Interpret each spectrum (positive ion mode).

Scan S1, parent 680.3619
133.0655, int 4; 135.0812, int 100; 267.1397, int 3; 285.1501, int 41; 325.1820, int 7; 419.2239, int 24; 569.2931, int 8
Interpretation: [M+NH4]+ of C42H46O7; best candidate, uncertain: CC(C)(c1ccc(O)cc1)c1ccc(OCC(O)COc2ccc(C(C)(C)c3ccc(OCC(O)COc4ccccc4)cc3)cc2)cc1. Class: Benzene and substituted derivatives. RT = 6.4 min.
Candidates for C42H46O7 [M+NH4]+, with the chance of each: CC(C)(c1ccc(O)cc1)c1ccc(OCC(O)COc2ccc(C(C)(C)c3ccc(OCC(O)COc4ccccc4)cc3)cc2)cc1: 0.58; other: 0.42
Peak assignments: 135.0812: C9H11O+; 285.1501: C18H21O3+; 325.1820: C21H25O3+; 419.2239: C27H31O4+; 569.2931: C36H41O6+

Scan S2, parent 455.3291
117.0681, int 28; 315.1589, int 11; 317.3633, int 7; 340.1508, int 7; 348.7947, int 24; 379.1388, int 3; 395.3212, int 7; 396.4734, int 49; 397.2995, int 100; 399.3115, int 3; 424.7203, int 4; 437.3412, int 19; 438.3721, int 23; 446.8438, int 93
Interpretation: Best ion formula, uncertain: C28H43N2O3+. Much of the strong signal is not assigned to this ion. RT = 6.5 min

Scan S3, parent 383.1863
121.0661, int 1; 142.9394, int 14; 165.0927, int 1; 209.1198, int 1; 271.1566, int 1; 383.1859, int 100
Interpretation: By mass alone: 165.0927 C10H13O2+, 121.0661 C8H9O+. RT = 6.5 min

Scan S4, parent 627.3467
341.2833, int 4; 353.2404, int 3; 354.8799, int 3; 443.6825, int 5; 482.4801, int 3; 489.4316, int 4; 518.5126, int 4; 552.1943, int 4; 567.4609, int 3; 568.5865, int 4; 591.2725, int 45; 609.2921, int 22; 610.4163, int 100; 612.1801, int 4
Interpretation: Best ion formula, uncertain: C38H47N2O6+. This ion alone may not settle the call. Much of the strong signal is not assigned to this ion. RT = 6.5 min

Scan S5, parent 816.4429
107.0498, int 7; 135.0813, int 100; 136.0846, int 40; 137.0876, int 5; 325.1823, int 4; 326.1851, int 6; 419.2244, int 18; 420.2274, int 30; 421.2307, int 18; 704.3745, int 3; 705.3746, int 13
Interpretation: Best ion formula, uncertain: C51H60NO8+. The selected precursor is its M+2 isotope peak. RT = 6.6 min

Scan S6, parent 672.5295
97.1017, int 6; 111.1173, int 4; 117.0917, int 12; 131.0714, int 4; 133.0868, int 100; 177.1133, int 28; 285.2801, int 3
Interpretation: [M+NH4]+ of C34H70O11; a weak lead is CCCCCCCCCCCCCCOCCOCCOCCOCCOCCOCCOCCOCCOCCOCCO or something close to it. Class: Organooxygen compounds. RT = 6.7 min.
Candidates for C34H70O11 [M+NH4]+, with the chance of each: CCCCCCCCCCCCCCOCCOCCOCCOCCOCCOCCOCCOCCOCCOCCO: 0.30; other: 0.70
Peak assignments: 97.1017: C7H13+; 117.0917: C6H13O2+; 133.0868: C6H13O3+; 177.1133: C8H17O4+

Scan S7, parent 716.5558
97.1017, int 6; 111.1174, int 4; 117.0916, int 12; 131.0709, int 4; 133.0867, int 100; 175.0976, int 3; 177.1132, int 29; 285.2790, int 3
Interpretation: [M+NH4]+ of C36H74O12; a weak lead is CCCCCCCCCCCCCCOCCOCCOCCOCCOCCOCCOCCOCCOCCOCCOCCO or something close to it. Class: Organooxygen compounds. RT = 6.8 min.
Candidates for C36H74O12 [M+NH4]+, with the chance of each: CCCCCCCCCCCCCCOCCOCCOCCOCCOCCOCCOCCOCCOCCOCCOCCO: 0.52; other: 0.48
Peak assignments: 97.1017: C7H13+; 117.0916: C6H13O2+; 131.0709: C6H11O3+; 133.0867: C6H13O3+; 177.1132: C8H17O4+

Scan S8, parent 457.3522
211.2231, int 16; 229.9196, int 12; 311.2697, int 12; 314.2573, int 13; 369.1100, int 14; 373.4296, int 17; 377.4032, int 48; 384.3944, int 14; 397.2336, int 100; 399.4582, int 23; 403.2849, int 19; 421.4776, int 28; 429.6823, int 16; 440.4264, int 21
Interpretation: Ion formula C24H50NaO6+; adduct and structure open. This ion alone may not settle the call. RT = 6.8 min

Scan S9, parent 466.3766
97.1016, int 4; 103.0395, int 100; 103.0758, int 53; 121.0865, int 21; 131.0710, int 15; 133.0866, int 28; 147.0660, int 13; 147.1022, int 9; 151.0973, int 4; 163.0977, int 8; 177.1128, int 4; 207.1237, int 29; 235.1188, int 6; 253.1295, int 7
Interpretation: [M+NH4]+ of C24H48O7; a weak lead is CCCCCCCCCCCCCCOCCOCCOCCOCCOCC(=O)O or something close to it. RT = 6.9 min.
Candidates for C24H48O7 [M+NH4]+, with the chance of each: CCCCCCCCCCCCCCOCCOCCOCCOCCOCC(=O)O: 0.67; other: 0.33
Peak assignments: 103.0395: C4H7O3+; 103.0758: C5H11O2+; 121.0865: C5H13O3+; 131.0710: C6H11O3+; 147.0660: C6H11O4+; 147.1022: C7H15O3+; 151.0973: C6H15O4+; 163.0977: C7H15O4+; 207.1237: C9H19O5+; 235.1188: C10H19O6+; 253.1295: C10H21O7+

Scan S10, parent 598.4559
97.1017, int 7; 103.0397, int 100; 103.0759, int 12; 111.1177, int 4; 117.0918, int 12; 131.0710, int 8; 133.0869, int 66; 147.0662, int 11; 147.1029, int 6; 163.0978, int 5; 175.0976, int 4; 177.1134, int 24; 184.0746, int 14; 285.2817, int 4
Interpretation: Likely formula C30H60O10 ([M+NH4]+, ion C30H64NO10+). RT = 7.0 min.
Candidates for C30H60O10 [M+NH4]+, with the chance of each: CCCCCCCCCCCCCCOCCOCCOCCOCCOCCOCCOCCOCC(=O)O: 0.13; CCCCCCCCCCCCCCOC(=O)COCCOCCOCCOCCOCCOCCOCCO (in silico): 0.06; CCCCCCCCCCOCCOCCOCCOCCOCCOCCOCCOCC(=O)OC(C)(C)C: 0.05; other: 0.76
Peak assignments: 97.1017: C7H13+; 103.0397: C4H7O3+; 103.0759: C5H11O2+; 111.1177: C8H15+; 117.0918: C6H13O2+; 131.0710: C6H11O3+; 133.0869: C6H13O3+; 147.0662: C6H11O4+; 147.1029: C7H15O3+; 163.0978: C7H15O4+; 175.0976: C8H15O4+; 177.1134: C8H17O4+; 184.0746: C9H12O4+•

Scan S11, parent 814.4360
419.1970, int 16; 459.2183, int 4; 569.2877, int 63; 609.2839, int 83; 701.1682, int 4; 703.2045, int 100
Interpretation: Ion formula C51H60NO8+; adduct and structure open. A better scan would help confirm this. RT = 7.1 min

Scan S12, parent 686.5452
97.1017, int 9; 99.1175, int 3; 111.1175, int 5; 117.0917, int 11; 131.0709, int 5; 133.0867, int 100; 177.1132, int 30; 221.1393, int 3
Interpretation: [M+NH4]+ of C35H72O11; a weak lead is CCCCCCCCCCCCCCCOCCOCCOCCOCCOCCOCCOCCOCCOCCOCCO or something close to it. Class: Organooxygen compounds. RT = 7.2 min.
Candidates for C35H72O11 [M+NH4]+, with the chance of each: CCCCCCCCCCCCCCCOCCOCCOCCOCCOCCOCCOCCOCCOCCOCCO: 0.32; other: 0.68
Peak assignments: 97.1017: C7H13+; 111.1175: C8H15+; 117.0917: C6H13O2+; 131.0709: C6H11O3+; 133.0867: C6H13O3+; 177.1132: C8H17O4+

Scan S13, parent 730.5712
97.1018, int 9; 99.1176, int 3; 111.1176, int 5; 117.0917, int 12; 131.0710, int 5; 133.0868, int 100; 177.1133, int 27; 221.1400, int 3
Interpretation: [M+NH4]+ of C37H76O12; a weak lead is CCCCCCCCCCCCCCCOCCOCCOCCOCCOCCOCCOCCOCCOCCOCCOCCO or something close to it. Class: Organooxygen compounds. RT = 7.3 min.
Candidates for C37H76O12 [M+NH4]+, with the chance of each: CCCCCCCCCCCCCCCOCCOCCOCCOCCOCCOCCOCCOCCOCCOCCOCCO: 0.34; other: 0.66
Peak assignments: 97.1018: C7H13+; 111.1176: C8H15+; 117.0917: C6H13O2+; 131.0710: C6H11O3+; 133.0868: C6H13O3+; 177.1133: C8H17O4+

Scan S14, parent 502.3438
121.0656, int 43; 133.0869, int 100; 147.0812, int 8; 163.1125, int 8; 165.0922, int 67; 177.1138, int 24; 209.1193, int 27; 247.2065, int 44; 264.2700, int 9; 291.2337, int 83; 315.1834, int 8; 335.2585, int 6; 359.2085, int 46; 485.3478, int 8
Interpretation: By mass alone: 165.0922 C10H13O2+, 163.1125 C11H15O+, 133.0869 C6H13O3+, 121.0656 C8H9O+. Commonly read as 133.0869 (polyethylene glycol unit), though other structures fit. RT = 7.3 min

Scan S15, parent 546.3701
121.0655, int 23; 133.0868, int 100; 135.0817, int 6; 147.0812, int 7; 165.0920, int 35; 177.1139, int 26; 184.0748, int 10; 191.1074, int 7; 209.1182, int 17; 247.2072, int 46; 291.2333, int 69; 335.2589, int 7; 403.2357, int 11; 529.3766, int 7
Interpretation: By mass alone: 135.0817 C9H11O+, 133.0868 C6H13O3+, 121.0655 C8H9O+. Commonly read as 133.0868 (polyethylene glycol unit), though other structures fit. RT = 7.3 min

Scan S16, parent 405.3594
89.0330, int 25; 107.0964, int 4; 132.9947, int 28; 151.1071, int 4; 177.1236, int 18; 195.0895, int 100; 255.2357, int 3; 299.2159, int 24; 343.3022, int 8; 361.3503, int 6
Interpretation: Ion formula C23H49O5+; adduct and structure open. A better scan would help confirm this. Much of the strong signal is not assigned to this ion. RT = 7.4 min

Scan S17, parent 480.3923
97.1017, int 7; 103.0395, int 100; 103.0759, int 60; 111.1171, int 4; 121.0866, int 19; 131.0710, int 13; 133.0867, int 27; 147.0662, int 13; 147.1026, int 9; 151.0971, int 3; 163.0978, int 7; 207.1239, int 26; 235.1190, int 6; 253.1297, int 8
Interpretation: [M+NH4]+ of C25H50O7; a weak lead is CCCCCCCCCCCCCCCOCCOCCOCCOCCOCC(=O)O or something close to it. RT = 7.5 min.
Candidates for C25H50O7 [M+NH4]+, with the chance of each: CCCCCCCCCCCCCCCOCCOCCOCCOCCOCC(=O)O: 0.66; other: 0.34
Peak assignments: 97.1017: C7H13+; 103.0395: C4H7O3+; 103.0759: C5H11O2+; 121.0866: C5H13O3+; 131.0710: C6H11O3+; 147.0662: C6H11O4+; 147.1026: C7H15O3+; 163.0978: C7H15O4+; 207.1239: C9H19O5+; 235.1190: C10H19O6+; 253.1297: C10H21O7+

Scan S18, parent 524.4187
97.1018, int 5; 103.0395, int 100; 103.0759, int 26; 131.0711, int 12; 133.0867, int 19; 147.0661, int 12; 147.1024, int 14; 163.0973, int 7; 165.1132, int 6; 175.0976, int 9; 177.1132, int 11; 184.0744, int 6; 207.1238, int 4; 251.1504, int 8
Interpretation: Ranked ion formulas (unconfirmed): C27H58NO8+, score 0.67. Top candidate: [M+NH4]+ of C27H54O8. Under C27H58NO8+: main product ions: 251.1504 C11H23O6+, 207.1238 C9H19O5+, 175.0976 C8H15O4+, 165.1132 C7H17O4+, 163.0973 C7H15O4+, 147.1024 C7H15O3+, 147.0661 C6H11O4+, 131.0711 C6H11O3+, 103.0759 C5H11O2+, 103.0395 C4H7O3+, 97.1018 C7H13+. RT = 7.5 min

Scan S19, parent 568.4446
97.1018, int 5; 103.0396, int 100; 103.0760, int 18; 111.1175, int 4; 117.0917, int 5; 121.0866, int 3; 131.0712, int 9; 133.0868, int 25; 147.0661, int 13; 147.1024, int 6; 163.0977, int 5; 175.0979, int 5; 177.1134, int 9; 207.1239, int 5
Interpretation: Best ion formula, uncertain: C29H62NO9+. RT = 7.6 min.
Peak assignments: 97.1018: C7H13+; 103.0396: C4H7O3+; 103.0760: C5H11O2+; 117.0917: C6H13O2+; 131.0712: C6H11O3+; 133.0868: C6H13O3+; 147.0661: C6H11O4+; 147.1024: C7H15O3+; 163.0977: C7H15O4+; 175.0979: C8H15O4+; 177.1134: C8H17O4+; 207.1239: C9H19O5+

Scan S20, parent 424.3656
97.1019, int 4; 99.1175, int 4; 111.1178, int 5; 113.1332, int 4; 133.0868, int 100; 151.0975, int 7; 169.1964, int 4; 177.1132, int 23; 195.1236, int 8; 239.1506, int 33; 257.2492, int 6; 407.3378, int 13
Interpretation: Likely Laureth-5, CCCCCCCCCCCCOCCOCCOCCOCCOCCO or a close isomer (C22H46O6, [M+NH4]+). Class: Organooxygen compounds. RT = 7.7 min.
Candidates for C22H46O6 [M+NH4]+, with the chance of each: Laureth-5, CCCCCCCCCCCCOCCOCCOCCOCCOCCO: 0.76; other: 0.24
Peak assignments: 97.1019: C7H13+; 111.1178: C8H15+; 151.0975: C6H15O4+; 195.1236: C8H19O5+; 239.1506: C10H23O6+; 407.3378: C22H47O6+ loss of NH3

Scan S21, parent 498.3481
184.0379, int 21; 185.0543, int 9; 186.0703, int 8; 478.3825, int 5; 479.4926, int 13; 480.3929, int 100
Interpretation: Best ion formula, uncertain: C24H51NO7P+. The selected precursor is its M+2 isotope peak. RT = 7.8 min

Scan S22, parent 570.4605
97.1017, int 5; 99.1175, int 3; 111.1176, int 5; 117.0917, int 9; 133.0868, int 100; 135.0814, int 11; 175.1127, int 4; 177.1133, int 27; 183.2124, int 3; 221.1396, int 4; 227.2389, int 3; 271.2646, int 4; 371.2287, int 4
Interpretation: Likely formula C29H60O9 ([M+NH4]+, ion C29H64NO9+). Class: Organooxygen compounds. RT = 8.0 min.
Candidates for C29H60O9 [M+NH4]+, with the chance of each: CCCCCCCCCCCC(C)OCCOCCOCCOCCOCCOCCOCCOCCO: 0.27; CCCCCCCCCCCCCOCCOCCOCCOCCOCCOCCOCCOCCO: 0.18; other: 0.55
Peak assignments: 97.1017: C7H13+; 111.1176: C8H15+; 117.0917: C6H13O2+; 133.0868: C6H13O3+; 135.0814: C9H11O+; 177.1133: C8H17O4+

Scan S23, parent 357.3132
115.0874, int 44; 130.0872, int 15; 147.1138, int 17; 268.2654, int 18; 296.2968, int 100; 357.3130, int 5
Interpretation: Likely formula C20H40N2O3 ([M+H]+, ion C20H41N2O3+). Class: Carboxylic acids and derivatives. RT = 8.1 min.
Candidates for C20H40N2O3 [M+H]+, with the chance of each: N6-myristoyl lysine, CCCCCCCCCCCCCC(=O)NCCCCC(N)C(=O)O: 0.24; 2,5-diaminopentanoic acid pentadecanoic acid, CCCCCCCCCCCCCCC(=O)NC(CCCN)C(=O)O: 0.13; Lys-C14:0, CCCCCCCCCCCCCC(=O)NC(CCCCN)C(=O)O: 0.13; other: 0.50
Peak assignments: 115.0874: C5H11N2O+; 130.0872: C6H12NO2+; 147.1138: C6H15N2O2+; 268.2654: C17H34NO+ loss of C3H7NO2; 296.2968: C19H38NO+ loss of CH3NO2; 357.3130: precursor

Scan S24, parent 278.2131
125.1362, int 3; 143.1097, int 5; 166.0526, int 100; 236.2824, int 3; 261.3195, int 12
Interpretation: Best ion formula, uncertain: C17H28NO2+. Much of the strong signal is not assigned to this ion. RT = 8.3 min

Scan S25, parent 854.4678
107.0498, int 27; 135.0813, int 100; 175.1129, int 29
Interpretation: By mass alone: 135.0813 C9H11O+, 107.0498 C7H7O+. RT = 8.4 min

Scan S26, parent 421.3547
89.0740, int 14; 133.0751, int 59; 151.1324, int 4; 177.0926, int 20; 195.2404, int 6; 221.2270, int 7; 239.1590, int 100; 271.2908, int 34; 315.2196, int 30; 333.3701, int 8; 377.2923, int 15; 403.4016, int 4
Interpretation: Ion formula C23H49O6+; adduct and structure open. A better scan would help confirm this. Much of the strong signal is not assigned to this ion. RT = 8.5 min

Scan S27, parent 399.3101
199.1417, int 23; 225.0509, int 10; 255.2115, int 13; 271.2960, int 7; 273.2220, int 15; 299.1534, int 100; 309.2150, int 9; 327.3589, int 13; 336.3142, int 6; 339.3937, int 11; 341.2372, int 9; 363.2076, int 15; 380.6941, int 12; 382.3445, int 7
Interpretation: Ion formula C21H44NaO5+; adduct and structure open. This ion alone may not settle the call. Much of the strong signal is not assigned to this ion. RT = 8.7 min

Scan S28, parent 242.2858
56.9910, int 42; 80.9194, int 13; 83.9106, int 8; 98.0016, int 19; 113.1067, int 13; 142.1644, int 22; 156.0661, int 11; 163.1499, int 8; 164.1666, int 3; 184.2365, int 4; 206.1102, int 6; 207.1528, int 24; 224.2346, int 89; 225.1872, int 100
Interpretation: Best ion formula, uncertain: C16H36N+. Much of the strong signal is not assigned to this ion. RT = 9.0 min

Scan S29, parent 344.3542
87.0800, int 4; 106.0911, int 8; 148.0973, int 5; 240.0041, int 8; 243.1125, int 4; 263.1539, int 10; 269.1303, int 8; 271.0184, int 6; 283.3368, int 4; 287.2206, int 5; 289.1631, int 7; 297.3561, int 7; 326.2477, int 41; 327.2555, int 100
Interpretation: Best ion formula, uncertain: C21H46NO2+. Much of the strong signal is not assigned to this ion. RT = 9.7 min

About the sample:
Organism: Homo sapiens
MS platform: LTQ Orbitrap Velos
Preparation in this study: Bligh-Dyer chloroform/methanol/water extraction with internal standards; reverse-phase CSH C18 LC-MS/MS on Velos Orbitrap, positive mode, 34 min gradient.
Time: 48 h
Material: cells
Strain: HEK293T
Treatment: viral protein NSP7 plasmid
Data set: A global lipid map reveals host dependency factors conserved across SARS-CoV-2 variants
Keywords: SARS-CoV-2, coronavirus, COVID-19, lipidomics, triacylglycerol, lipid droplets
